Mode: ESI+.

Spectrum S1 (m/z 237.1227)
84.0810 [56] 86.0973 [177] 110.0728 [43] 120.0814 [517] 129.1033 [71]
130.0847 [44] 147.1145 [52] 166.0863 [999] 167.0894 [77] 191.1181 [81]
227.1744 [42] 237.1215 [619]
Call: By mass alone: 129.1033 C6H13N2O+, 120.0814 C8H10N+, 86.0973 C5H12N+. Ranked ion formulas (unconfirmed): C12H17N2O3+ 0.91. If right, neutral C12H16N2O3, [M+H]+. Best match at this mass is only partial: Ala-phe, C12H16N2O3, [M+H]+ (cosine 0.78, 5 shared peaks). RT 108 s.

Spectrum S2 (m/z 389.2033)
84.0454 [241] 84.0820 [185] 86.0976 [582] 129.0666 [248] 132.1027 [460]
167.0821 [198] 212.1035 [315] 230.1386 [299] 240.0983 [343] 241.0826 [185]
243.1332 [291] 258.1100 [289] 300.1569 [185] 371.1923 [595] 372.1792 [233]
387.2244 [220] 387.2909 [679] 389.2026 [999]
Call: Precursor loses NH3 to 372.1792. Ion C16H29N4O7+, likely [M+H]+ of C16H28N4O7; structure open. This scan alone may not settle the call. Estimated probability 0.91. RT 109 s.

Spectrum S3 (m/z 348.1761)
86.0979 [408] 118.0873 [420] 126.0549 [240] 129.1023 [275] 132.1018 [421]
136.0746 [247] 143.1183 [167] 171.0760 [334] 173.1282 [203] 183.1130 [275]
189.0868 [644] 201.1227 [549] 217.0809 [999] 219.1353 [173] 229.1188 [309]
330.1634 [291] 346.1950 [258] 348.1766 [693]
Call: Precursor loses C5H7NO3 to 219.1353. Main product ions: 201.1227 C9H17N2O3+, 189.0868 C7H13N2O4+, 132.1018 C6H14NO2+. Ion C14H26N3O7+, likely [M+H]+ of C14H25N3O7; structure open. Estimated probability 0.91. RT 110 s.

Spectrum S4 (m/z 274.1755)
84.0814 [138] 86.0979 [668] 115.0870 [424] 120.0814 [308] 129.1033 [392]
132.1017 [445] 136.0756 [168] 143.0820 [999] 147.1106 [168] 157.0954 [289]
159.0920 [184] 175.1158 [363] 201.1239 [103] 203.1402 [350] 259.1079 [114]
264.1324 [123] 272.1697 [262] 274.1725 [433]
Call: Assigned ions: 143.0820 C6H11N2O2+, 132.1017 C6H14NO2+. Ion C12H24N3O4+, likely [M+H]+ of C12H23N3O4; structure open. Estimated probability 0.77. RT 110 s.
Structure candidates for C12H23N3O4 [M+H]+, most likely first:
  Ala-Ala-Leu, CC(C)CC(NC(=O)C(C)NC(=O)C(C)N)C(=O)O, p=0.31
  Ala-Ala-Ile, CCC(C)C(NC(=O)C(C)NC(=O)C(C)N)C(=O)O, p=0.15
  not listed, p=0.54

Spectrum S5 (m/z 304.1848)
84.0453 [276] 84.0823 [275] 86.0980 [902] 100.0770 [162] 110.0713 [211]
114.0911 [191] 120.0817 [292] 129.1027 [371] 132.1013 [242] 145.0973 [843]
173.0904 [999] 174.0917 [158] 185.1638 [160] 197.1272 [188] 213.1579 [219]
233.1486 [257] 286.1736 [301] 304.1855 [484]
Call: Fragment formulas: 145.0973 C6H13N2O2+, 129.1027 C6H13N2O+, 120.0817 C8H10N+. Ion C13H26N3O5+, likely [M+H]+ of C13H25N3O5; structure open. RT 111 s.

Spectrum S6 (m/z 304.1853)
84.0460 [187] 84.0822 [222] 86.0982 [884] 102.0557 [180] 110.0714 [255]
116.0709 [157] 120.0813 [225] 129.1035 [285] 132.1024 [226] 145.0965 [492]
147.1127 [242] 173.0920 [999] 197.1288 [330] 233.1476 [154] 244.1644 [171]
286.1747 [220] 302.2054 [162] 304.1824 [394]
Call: Precursor loses C2H4O2 to 244.1644. Ion C13H26N3O5+, likely [M+H]+ of C13H25N3O5; structure open. This scan alone may not settle the call. Estimated probability 0.78. RT 112 s.
Structure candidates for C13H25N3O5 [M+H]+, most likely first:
  Thr-Ala-Leu, CC(C)CC(NC(=O)C(C)NC(=O)C(N)C(C)O)C(=O)O, p=0.11
  Thr-Ala-Ile, CCC(C)C(NC(=O)C(C)NC(=O)C(N)C(C)O)C(=O)O, p=0.07
  Ala-Thr-Leu, CC(C)CC(NC(=O)C(NC(=O)C(C)N)C(C)O)C(=O)O, p=0.03
  not listed, p=0.79

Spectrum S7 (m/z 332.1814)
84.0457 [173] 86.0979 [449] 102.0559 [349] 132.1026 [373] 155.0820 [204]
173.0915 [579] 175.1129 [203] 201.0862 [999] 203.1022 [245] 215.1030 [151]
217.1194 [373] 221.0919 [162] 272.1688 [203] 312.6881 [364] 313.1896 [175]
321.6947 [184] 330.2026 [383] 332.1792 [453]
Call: Ion C14H26N3O6+, likely [M+H]+ of C14H25N3O6; structure open. RT 113 s.

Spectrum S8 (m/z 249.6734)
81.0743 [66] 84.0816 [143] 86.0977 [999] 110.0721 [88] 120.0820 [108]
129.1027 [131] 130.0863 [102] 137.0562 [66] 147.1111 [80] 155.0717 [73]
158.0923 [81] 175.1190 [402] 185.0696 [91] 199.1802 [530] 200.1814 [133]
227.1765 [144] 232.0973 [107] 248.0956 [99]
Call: Unassigned. RT 113 s.

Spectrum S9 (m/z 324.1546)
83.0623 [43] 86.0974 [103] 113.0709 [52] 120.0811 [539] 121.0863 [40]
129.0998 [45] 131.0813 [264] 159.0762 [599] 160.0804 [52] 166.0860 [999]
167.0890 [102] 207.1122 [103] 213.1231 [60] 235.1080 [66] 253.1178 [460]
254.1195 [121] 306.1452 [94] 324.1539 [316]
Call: [M+H]+ of C15H21N3O5; probably Ala-Ser-Phe, CC(N)C(=O)NC(CO)C(=O)NC(Cc1ccccc1)C(=O)O or a near isomer. Estimated probability 0.74. RT 114 s.
Structure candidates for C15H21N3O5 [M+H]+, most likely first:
  Ala-Ser-Phe, CC(N)C(=O)NC(CO)C(=O)NC(Cc1ccccc1)C(=O)O, p=0.74
  not listed, p=0.26

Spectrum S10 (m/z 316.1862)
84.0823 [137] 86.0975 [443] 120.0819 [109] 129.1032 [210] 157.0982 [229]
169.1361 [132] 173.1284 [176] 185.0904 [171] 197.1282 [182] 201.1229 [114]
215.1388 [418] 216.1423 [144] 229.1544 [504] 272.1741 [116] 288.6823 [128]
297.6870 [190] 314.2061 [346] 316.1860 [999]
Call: Ion C14H26N3O5+, likely [M+H]+ of C14H25N3O5; structure open. This scan alone may not settle the call. Estimated probability 0.83. RT 116 s.

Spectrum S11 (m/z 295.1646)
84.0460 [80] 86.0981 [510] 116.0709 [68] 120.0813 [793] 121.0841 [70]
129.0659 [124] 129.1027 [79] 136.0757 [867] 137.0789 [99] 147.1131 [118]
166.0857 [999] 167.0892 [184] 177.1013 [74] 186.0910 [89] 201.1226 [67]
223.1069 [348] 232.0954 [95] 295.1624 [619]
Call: Ranked ion formulas (unconfirmed): C15H23N2O4+ 0.86. If right, neutral C15H22N2O4, [M+H]+. Assuming C15H23N2O4+: assigned ions: 186.0910 C12H12NO+, 166.0857 C9H12NO2+, 147.1131 C6H15N2O2+, 136.0757 C8H10NO+, 129.0659 C5H9N2O2+, 120.0813 C8H10N+. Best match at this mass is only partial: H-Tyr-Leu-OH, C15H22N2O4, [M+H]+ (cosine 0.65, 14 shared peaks). RT 116 s.

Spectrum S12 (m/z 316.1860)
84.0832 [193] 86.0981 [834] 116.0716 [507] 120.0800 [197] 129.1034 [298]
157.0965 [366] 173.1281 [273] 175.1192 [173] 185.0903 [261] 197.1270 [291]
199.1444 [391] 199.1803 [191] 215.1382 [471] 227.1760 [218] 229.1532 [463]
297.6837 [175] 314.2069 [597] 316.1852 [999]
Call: By mass alone: 116.0716 C5H10NO2+. RT 117 s.

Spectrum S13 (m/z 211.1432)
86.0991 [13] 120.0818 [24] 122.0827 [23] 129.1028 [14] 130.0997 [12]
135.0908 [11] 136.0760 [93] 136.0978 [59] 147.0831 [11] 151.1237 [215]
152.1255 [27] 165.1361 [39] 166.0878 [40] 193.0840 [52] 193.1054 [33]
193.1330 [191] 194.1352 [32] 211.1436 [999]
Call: Precursor loses H2O to 193.1330, C2H4O2 to 151.1237. Ion C11H19N2O2+, likely [M+H]+ of C11H18N2O2; structure open. Estimated probability 0.84. RT 118 s.

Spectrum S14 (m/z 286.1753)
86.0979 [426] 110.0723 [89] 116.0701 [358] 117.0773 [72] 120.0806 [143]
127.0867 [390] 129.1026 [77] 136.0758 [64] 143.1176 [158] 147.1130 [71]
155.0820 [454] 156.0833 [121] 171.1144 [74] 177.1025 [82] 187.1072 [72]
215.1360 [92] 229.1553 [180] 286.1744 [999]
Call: By mass alone: 155.0820 C7H11N2O2+, 120.0806 C8H10N+, 116.0701 C5H10NO2+. RT 118 s.

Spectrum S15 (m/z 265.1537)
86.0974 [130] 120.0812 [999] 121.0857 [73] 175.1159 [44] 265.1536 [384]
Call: Ion C14H21N2O3+, likely [M+H]+ of C14H20N2O3; structure open. This scan alone may not settle the call. Estimated probability 0.78. RT 118 s.

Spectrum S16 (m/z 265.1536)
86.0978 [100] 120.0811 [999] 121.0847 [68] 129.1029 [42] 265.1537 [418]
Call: Ion C14H21N2O3+, likely [M+H]+ of C14H20N2O3; structure open. This scan alone may not settle the call. Estimated probability 0.78. RT 119 s.

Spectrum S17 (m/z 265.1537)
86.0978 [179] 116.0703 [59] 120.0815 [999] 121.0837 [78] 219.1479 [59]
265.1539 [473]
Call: [M+H]+ of C14H20N2O3; probably Phenylalanylvaline, CC(C)C(NC(=O)C(N)Cc1ccccc1)C(=O)O or a near isomer. Likely class: Carboxylic acids and derivatives. Estimated probability 0.89. RT 120 s.
Structure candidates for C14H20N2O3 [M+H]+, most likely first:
  Phenylalanylvaline, CC(C)C(NC(=O)C(N)Cc1ccccc1)C(=O)O, p=0.89
  not listed, p=0.11

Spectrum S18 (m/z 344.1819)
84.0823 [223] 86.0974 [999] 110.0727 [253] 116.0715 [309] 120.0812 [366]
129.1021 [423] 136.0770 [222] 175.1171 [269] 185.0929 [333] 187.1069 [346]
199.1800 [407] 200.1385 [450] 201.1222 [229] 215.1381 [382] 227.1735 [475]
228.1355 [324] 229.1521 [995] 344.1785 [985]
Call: By mass alone: 120.0812 C8H10N+, 116.0715 C5H10NO2+, 86.0974 C5H12N+. RT 121 s.

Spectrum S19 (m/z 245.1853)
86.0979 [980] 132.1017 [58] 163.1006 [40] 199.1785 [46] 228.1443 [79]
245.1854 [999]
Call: The ion is C12H25N2O3+. This scan alone may not settle the call. RT 121 s.

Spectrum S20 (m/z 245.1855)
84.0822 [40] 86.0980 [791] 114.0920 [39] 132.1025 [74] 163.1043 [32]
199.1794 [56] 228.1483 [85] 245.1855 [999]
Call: The ion is C12H25N2O3+. This scan alone may not settle the call. RT 122 s.

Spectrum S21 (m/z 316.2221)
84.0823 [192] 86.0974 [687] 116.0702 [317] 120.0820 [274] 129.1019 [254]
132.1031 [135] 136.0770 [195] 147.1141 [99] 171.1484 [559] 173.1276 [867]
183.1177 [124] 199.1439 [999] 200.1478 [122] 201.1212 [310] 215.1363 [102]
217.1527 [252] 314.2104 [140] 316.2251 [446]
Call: Tentative composition C15H30N3O4+. This scan alone may not settle the call. RT 123 s.

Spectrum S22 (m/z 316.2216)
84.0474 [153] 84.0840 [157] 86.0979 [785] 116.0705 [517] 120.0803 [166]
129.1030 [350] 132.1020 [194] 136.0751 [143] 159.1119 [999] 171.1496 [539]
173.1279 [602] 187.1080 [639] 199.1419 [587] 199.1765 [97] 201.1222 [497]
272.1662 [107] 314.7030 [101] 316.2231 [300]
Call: Tentative composition C15H30N3O4+. This scan alone may not settle the call. RT 124 s.

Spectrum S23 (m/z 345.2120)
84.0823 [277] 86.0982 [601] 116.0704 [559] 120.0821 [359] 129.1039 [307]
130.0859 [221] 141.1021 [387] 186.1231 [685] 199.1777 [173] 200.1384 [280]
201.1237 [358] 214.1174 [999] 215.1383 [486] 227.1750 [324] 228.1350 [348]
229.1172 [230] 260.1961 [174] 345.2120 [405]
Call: Ion C15H29N4O5+, likely [M+H]+ of C15H28N4O5; structure open. Estimated probability 0.96. RT 124 s.
Structure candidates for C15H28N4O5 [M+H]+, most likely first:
  Asn-Val-Ile, CCC(C)C(NC(=O)C(NC(=O)C(N)CC(N)=O)C(C)C)C(=O)O, p=0.07
  Asn-Val-Leu, CC(C)CC(NC(=O)C(NC(=O)C(N)CC(N)=O)C(C)C)C(=O)O, p=0.05
  Asn-Ile-Val, CCC(C)C(NC(=O)C(N)CC(N)=O)C(=O)NC(C(=O)O)C(C)C, p=0.03
  not listed, p=0.85

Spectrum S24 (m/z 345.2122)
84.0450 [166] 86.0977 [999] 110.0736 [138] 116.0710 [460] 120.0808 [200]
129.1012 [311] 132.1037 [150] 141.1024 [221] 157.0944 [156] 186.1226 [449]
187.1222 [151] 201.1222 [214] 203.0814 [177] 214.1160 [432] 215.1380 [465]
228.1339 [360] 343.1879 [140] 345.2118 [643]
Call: The ion is C15H29N4O5+. This scan alone may not settle the call. RT 125 s.

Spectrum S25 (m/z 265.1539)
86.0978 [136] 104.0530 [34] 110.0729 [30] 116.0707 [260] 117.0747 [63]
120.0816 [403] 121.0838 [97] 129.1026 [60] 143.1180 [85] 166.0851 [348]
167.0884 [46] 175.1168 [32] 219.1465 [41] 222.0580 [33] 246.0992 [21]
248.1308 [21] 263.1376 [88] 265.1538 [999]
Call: The ion is C14H21N2O3+. This scan alone may not settle the call. RT 126 s.

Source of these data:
Species: Mus musculus
Acquired on: maXis
Study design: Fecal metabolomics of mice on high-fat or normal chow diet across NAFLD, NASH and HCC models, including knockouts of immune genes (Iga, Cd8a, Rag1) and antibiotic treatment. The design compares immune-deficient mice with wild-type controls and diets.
Strain: FVB
Antibiotics: none
Treatment: high-fat diet
Extract: ethanol-water (9:1)
Material: feces
Time: 5 months
Health: NASH driven HCC, TGFbrko
Method: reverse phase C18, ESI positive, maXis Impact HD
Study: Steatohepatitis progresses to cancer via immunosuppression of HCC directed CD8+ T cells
